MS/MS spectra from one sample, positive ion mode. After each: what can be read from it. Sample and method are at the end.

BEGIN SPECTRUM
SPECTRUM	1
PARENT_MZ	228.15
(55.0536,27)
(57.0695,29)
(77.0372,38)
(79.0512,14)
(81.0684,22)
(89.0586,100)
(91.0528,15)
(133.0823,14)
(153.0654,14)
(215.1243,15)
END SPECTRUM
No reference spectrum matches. No formula scored well. Small ions: 57.0695 C4H9+. Elutes at 21.8 min.

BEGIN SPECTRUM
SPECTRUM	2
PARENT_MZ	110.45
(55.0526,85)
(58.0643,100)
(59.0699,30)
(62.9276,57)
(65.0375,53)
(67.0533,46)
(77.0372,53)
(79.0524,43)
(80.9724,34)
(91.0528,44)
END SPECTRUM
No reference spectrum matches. No formula scored well. Elutes at 21.8 min.

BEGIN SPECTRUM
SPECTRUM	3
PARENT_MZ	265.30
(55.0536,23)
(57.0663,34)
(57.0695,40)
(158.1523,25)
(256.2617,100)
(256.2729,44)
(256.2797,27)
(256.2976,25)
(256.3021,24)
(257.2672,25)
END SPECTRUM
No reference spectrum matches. No formula scored well. Small ions: 57.0695 C4H9+. Elutes at 21.8 min.

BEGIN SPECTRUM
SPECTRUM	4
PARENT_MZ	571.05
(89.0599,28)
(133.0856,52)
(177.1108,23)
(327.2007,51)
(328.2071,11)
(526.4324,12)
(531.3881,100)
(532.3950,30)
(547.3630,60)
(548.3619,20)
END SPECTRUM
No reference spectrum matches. No formula scored well. Small ions: 133.0856 C6H13O3+, 89.0599 C4H9O2+. Often a marker: 133.0856 (polyethylene glycol unit), 89.0599 (polyethylene glycol unit); isomers are possible. Elutes at 21.8 min.

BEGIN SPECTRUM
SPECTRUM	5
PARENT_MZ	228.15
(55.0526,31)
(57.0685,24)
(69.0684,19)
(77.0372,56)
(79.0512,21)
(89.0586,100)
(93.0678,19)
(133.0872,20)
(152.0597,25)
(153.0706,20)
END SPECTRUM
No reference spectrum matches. No formula scored well. Elutes at 21.8 min.

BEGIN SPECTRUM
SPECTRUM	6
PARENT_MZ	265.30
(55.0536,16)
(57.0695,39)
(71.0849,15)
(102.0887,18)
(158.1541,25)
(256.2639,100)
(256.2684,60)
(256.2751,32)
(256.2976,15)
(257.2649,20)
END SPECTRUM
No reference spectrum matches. No formula scored well. Small ions: 57.0695 C4H9+. Elutes at 21.8 min.

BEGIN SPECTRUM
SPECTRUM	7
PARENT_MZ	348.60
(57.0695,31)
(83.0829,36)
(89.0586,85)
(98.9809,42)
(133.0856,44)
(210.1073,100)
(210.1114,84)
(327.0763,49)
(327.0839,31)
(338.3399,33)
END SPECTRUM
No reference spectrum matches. No formula scored well. Small ions: 133.0856 C6H13O3+, 57.0695 C4H9+. Often a marker: 133.0856 (polyethylene glycol unit); isomers are possible. Elutes at 21.8 min.

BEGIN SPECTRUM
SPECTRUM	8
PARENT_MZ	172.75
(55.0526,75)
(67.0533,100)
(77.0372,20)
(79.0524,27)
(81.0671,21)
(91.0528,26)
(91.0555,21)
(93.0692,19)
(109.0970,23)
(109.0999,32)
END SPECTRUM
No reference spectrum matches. No formula scored well. Elutes at 21.8 min.

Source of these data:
Organism listed for the study: Water
Method: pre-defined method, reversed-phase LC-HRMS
Material: drinking water passive sampler extract
